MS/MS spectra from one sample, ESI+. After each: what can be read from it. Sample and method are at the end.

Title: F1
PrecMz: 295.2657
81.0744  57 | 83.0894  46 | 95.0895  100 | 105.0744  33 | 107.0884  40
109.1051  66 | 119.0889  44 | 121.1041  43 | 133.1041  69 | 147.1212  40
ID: Best ion formula, uncertain: C19H35O2+. Some main peaks are unassigned, so the spectrum may be mixed. Retention time: 7.8 min.

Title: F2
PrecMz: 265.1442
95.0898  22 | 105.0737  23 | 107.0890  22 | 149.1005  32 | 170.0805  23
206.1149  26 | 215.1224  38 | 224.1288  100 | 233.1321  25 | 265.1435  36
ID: Best ion formula, uncertain: C15H21O4+. Some main peaks are unassigned, so the spectrum may be mixed. Retention time: 5.4 min.

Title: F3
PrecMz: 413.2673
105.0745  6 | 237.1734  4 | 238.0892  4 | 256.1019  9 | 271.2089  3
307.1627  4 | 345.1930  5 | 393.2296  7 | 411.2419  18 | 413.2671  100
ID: Best ion formula, uncertain: C24H38NaO4+. This scan alone may not settle the call. Retention time: 4.7 min.

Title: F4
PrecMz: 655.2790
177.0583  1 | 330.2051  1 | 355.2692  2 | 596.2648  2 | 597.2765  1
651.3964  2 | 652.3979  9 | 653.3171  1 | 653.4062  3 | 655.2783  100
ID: Formula: undetermined. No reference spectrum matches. Retention time: 5.3 min.

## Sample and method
Source: Mus musculus
MS platform: impact
Treatment: Trypanosoma cruzi infection (CL+Luc)
Health: Chagas disease (infected)
Extract: 50% methanol
Method: LC-MS C18 positive ESI, maXis Impact
Latitude and longitude as deposited: 32.84 N, 117.26 W
Infection phase: post
Time: day 17 post-infection
Material: feces
